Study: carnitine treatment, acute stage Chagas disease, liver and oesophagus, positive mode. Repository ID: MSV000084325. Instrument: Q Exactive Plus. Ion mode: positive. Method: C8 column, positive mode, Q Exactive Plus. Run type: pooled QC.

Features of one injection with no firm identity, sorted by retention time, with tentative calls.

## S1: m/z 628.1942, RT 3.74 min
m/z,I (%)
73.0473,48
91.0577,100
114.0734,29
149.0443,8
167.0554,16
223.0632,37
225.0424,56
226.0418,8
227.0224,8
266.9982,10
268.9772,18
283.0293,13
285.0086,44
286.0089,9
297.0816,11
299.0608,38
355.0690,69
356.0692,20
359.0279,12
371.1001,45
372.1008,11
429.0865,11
Reads as siloxane background ion.

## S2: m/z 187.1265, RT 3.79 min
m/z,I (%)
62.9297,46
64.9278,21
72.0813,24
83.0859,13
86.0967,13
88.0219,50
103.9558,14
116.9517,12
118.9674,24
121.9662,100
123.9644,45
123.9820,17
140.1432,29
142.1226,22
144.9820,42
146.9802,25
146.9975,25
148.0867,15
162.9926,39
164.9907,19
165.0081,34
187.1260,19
Best ion formula, uncertain: C9H19N2S+. The call may need more than this one scan. Some main peaks are unassigned, so the spectrum may be mixed.

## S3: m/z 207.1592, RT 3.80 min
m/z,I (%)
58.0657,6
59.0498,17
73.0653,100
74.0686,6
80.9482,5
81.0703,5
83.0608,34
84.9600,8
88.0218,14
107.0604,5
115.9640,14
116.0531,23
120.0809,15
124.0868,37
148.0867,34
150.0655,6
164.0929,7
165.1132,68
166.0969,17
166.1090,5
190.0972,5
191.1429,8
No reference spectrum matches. Formula: undetermined. Precursor loses C3H6 to 165.1132, C3H9N to 148.0867. Fragments with one fitting formula: 148.0867 C8H10N3+, 124.0868 C6H10N3+, 120.0809 C8H10N+, 107.0604 C6H7N2+, 83.0608 C4H7N2+, 73.0653 C4H9O+, 59.0498 C3H7O+, 58.0657 C3H8N+. Commonly read as 120.0809 (phenylalanine immonium), though other structures fit.

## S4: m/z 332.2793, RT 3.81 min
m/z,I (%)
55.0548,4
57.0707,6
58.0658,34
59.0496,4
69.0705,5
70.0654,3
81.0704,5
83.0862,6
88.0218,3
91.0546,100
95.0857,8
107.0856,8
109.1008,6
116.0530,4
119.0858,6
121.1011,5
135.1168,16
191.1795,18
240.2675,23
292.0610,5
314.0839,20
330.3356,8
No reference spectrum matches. Formula candidates: C18H38NO4+ (66% of fragment height). If C18H38NO4+: fragment formulas: 135.1168 C10H15+, 121.1011 C9H13+, 119.0858 C9H11+, 109.1008 C8H13+, 107.0856 C8H11+, 95.0857 C7H11+, 91.0546 C7H7+, 83.0862 C6H11+, 81.0704 C6H9+, 69.0705 C5H9+, 57.0707 C4H9+.

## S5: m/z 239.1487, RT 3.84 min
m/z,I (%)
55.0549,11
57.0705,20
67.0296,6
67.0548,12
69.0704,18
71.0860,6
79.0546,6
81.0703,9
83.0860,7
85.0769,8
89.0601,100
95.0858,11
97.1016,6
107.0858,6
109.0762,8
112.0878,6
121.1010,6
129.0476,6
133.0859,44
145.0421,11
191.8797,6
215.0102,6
Best ion formula, uncertain: C10H23O6+.
Possible structures for C10H22O6 [M+H]+ (probability): pentaethylene glycol, OCCOCCOCCOCCOCCO: 43%; none of these: 57%
Peak assignments: m/z 55.0549 C4H7+; m/z 57.0705 C4H9+; m/z 67.0548 C5H7+; m/z 69.0704 C5H9+; m/z 71.0860 C5H11+; m/z 79.0546 C6H7+; m/z 81.0703 C6H9+; m/z 83.0860 C6H11+; m/z 89.0601 C4H9O2+; m/z 95.0858 C7H11+; m/z 97.1016 C7H13+; m/z 107.0858 C8H11+; m/z 121.1010 C9H13+; m/z 133.0859 C6H13O3+

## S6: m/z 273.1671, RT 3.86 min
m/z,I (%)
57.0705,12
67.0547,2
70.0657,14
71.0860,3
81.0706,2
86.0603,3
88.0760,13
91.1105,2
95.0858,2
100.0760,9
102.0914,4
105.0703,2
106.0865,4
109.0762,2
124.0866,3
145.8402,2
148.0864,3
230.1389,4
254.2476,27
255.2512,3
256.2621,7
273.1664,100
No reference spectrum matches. Formula: undetermined. Fragments with one fitting formula: 148.0864 C8H10N3+, 124.0866 C6H10N3+, 109.0762 C6H9N2+, 106.0865 C4H12NO2+, 105.0703 C8H9+, 102.0914 C5H12NO+, 100.0760 C5H10NO+, 95.0858 C7H11+, 88.0760 C4H10NO+, 86.0603 C4H8NO+, 81.0706 C6H9+, 71.0860 C5H11+, 70.0657 C4H8N+, 67.0547 C5H7+, 57.0705 C4H9+. Commonly read as 70.0657 (proline immonium), though other structures fit.

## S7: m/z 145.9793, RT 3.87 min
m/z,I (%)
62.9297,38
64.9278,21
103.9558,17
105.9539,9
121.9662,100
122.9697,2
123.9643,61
Reads as inorganic or metal-containing ion.

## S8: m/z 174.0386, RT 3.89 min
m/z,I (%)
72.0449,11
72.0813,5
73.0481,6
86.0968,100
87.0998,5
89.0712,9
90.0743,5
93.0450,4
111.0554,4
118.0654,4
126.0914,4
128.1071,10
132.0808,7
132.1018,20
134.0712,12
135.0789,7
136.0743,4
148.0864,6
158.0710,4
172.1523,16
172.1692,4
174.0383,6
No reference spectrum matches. Formula: undetermined. Fragments with one fitting formula: 72.0449 C3H6NO+.

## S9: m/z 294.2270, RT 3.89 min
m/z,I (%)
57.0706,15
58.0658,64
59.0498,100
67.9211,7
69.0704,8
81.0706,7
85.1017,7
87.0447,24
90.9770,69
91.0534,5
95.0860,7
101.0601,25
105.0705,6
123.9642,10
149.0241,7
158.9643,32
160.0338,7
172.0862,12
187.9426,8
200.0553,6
Best ion formula, uncertain: C14H32NO5+. This ion alone may not settle the call.
Peak assignments: m/z 57.0706 C4H9+; m/z 59.0498 C3H7O+; m/z 69.0704 C5H9+; m/z 81.0706 C6H9+; m/z 85.1017 C6H13+; m/z 87.0447 C4H7O2+; m/z 91.0534 C7H7+; m/z 95.0860 C7H11+; m/z 101.0601 C5H9O2+; m/z 105.0705 C8H9+

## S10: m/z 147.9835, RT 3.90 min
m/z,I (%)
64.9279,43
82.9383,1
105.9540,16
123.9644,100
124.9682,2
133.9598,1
Reads as inorganic or metal-containing ion.

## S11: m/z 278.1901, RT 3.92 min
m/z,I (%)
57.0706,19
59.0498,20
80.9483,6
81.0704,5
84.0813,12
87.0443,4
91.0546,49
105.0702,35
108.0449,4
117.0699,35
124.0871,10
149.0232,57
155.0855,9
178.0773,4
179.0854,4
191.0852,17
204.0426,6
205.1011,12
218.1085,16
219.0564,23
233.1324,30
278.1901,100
Ion formula C20H24N+; adduct and structure open. Class: Dibenzocycloheptenes.
Peak assignments: m/z 57.0706 C4H9+; m/z 81.0704 C6H9+; m/z 84.0813 C5H10N+; m/z 91.0546 C7H7+; m/z 105.0702 C8H9+; m/z 117.0699 C9H9+; m/z 155.0855 C12H11+; m/z 179.0854 C14H11+ (loss of C6H13N); m/z 191.0852 C15H11+ (loss of C5H13N); m/z 205.1011 C16H13+ (loss of C4H11N); m/z 218.1085 C17H14+•; m/z 233.1324 C18H17+ (loss of C2H7N); m/z 278.1901 C20H24N+ precursor

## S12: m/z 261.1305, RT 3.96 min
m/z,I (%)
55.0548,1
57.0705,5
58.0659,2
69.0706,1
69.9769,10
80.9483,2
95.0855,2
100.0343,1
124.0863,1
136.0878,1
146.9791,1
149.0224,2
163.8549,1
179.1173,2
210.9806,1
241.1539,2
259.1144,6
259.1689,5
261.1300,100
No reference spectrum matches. Formula: undetermined. Fragments with one fitting formula: 124.0863 C6H10N3+, 95.0855 C7H11+, 69.0706 C5H9+, 57.0705 C4H9+, 55.0548 C4H7+.

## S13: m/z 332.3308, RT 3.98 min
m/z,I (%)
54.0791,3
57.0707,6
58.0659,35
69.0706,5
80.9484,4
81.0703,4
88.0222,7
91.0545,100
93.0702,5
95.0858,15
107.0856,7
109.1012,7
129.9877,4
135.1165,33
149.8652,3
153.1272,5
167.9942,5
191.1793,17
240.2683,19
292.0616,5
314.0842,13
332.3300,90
[M]+ of C23H42N; probably Benzyl-dimethyl-tetradecylammonium, CCCCCCCCCCCCCC[N+](C)(C)Cc1ccccc1 or a near isomer. Class: Benzene and substituted derivatives.
Possible structures for C23H42N [M]+ (probability): Benzyl-dimethyl-tetradecylammonium, CCCCCCCCCCCCCC[N+](C)(C)Cc1ccccc1: 80%; none of these: 20%
Peak assignments: m/z 57.0707 C4H9+; m/z 58.0659 C3H8N+; m/z 69.0706 C5H9+; m/z 81.0703 C6H9+; m/z 91.0545 C7H7+; m/z 93.0702 C7H9+; m/z 95.0858 C7H11+; m/z 107.0856 C8H11+; m/z 109.1012 C8H13+; m/z 135.1165 C10H15+; m/z 191.1793 C14H23+; m/z 240.2683 C16H34N+ (loss of C7H8); m/z 332.3300 C23H42N+ precursor

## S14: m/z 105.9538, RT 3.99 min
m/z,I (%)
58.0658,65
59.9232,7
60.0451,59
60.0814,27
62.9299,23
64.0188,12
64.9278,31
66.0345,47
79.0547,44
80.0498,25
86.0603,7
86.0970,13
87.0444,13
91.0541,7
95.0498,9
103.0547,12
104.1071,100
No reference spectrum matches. Formula: undetermined.

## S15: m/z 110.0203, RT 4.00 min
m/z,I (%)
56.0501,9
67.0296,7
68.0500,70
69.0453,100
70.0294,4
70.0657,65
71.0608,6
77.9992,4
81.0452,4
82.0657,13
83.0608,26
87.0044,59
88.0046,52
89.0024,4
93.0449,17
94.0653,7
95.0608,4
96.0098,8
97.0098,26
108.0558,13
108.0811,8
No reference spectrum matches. Formula: undetermined.
